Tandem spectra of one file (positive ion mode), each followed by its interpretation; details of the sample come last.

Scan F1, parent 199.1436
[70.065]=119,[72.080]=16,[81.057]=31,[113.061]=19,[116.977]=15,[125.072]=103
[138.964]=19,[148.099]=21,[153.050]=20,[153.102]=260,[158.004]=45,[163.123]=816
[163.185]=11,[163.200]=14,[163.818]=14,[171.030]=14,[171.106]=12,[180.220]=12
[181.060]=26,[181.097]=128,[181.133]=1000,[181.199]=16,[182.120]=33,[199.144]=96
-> Likely formula C10H18N2O2 ([M+H]+, ion C10H19N2O2+). Elutes at 2.3 min.
Peak formulas, by exact mass: 70.065: C4H8N+; 153.102: C8H13N2O+ (C2H6O lost); 163.123: C10H15N2+ (2 H2O lost); 181.133: C10H17N2O+ (H2O lost); 199.144: C10H19N2O2+ (precursor)

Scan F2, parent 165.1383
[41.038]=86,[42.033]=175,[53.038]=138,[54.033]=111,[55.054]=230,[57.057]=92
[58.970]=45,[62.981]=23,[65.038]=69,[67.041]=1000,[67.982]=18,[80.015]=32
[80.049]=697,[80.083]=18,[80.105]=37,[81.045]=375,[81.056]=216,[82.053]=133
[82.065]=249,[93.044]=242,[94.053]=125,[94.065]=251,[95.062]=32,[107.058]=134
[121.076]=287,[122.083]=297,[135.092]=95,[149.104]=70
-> Likely formula C10H16N2 ([M+H]+, ion C10H17N2+). Elutes at 2.7 min.
Peak formulas, by exact mass: 41.038: C3H5+; 42.033: C2H4N+; 53.038: C4H5+; 54.033: C3H4N+; 55.054: C4H7+; 65.038: C5H5+; 80.049: C5H6N+ (C5H11N lost); 81.045: C4H5N2+ (C6H12 lost); 82.065: C5H8N+ (C5H9N lost); 93.044: C5H5N2+ (C5H12 lost); 94.053: C5H6N2+•; 94.065: C6H8N+ (C4H9N lost); 121.076: C7H9N2+ (C3H8 lost); 122.083: C7H10N2+•; 135.092: C8H11N2+ (C2H6 lost)

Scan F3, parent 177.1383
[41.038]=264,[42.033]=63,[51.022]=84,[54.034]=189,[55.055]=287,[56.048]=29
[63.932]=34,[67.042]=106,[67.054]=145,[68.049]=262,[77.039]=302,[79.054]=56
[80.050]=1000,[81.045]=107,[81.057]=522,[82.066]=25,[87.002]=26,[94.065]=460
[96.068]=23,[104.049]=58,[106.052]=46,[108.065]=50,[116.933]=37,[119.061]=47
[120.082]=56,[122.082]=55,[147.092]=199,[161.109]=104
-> Likely formula C11H16N2 ([M+H]+, ion C11H17N2+). Elutes at 2.9 min.
Peak formulas, by exact mass: 41.038: C3H5+; 51.022: C4H3+; 54.034: C3H4N+; 55.055: C4H7+; 67.054: C5H7+; 68.049: C4H6N+; 77.039: C6H5+; 79.054: C6H7+ (C5H10N2 lost); 80.050: C5H6N+ (C6H11N lost); 81.045: C4H5N2+ (C7H12 lost); 94.065: C6H8N+ (C5H9N lost); 104.049: C7H6N+ (C4H11N lost); 147.092: C9H11N2+ (C2H6 lost)

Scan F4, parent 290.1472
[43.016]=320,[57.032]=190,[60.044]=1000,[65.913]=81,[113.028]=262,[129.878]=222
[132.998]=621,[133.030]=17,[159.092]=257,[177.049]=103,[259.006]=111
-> Likely formula C13H21N3O3 ([M+Na]+, ion C13H21N3NaO3+). Class: Carboxylic acids and derivatives. Another ion of the same compound would help confirm this. Elutes at 2.9 min.
Peak formulas, by exact mass: 57.032: C3H5O+; 60.044: C2H6NO+; 159.092: C10H11N2+

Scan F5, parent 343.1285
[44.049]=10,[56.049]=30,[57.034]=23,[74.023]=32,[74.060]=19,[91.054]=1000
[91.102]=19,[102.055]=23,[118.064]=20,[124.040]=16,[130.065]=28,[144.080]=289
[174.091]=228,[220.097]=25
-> Likely formula C18H18N2O5 ([M+H]+, ion C18H19N2O5+). A better scan would help confirm this. Elutes at 3.1 min.
Structure candidates for C18H18N2O5 [M+H]+, most likely first: COC(=O)C1=C(C)NC2=C(C(=O)CCC2)C1c1ccc([N+](=O)[O-])cc1: 0.11; COC(=O)C1=C(C)NC2=C(C(=O)CCC2)C1c1cccc([N+](=O)[O-])c1: 0.05; other: 0.84
Peak formulas, by exact mass: 91.054: C7H7+; 144.080: C10H10N+; 174.091: C11H12NO+

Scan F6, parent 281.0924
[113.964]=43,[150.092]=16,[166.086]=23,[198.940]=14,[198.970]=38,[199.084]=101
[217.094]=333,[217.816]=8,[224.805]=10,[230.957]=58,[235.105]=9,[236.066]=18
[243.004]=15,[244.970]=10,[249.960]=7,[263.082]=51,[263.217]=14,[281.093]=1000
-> Precursor loses H2O to 263.082. Formula: undetermined. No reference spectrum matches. Elutes at 3.1 min.

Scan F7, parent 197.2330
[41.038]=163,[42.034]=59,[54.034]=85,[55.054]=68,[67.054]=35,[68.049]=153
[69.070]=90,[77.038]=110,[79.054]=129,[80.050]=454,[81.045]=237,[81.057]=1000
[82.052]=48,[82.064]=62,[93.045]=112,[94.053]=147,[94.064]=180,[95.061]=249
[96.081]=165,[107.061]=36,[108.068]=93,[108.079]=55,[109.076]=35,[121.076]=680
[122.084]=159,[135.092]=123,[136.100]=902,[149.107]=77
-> Formula: undetermined. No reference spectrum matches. Elutes at 3.2 min.

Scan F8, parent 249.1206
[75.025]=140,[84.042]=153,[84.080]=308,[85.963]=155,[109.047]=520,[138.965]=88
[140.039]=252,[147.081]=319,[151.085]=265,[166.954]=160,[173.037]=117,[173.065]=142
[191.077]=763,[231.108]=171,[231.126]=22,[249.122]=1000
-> The ion is C11H18N2NaO3+. Another ion of the same compound would help confirm this. Elutes at 3.3 min.

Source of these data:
Organism or sample type: Aspergillus section Flavi
Acquired on: Agilent Quadrupole Time-of-Flight LC/MS
Study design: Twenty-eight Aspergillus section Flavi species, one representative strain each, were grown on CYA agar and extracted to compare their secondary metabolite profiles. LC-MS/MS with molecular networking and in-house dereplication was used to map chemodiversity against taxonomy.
Time: 7 days
Extract: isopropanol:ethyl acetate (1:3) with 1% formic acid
Material: agar culture plugs
Medium: Czapek yeast agar (CYA)
Title: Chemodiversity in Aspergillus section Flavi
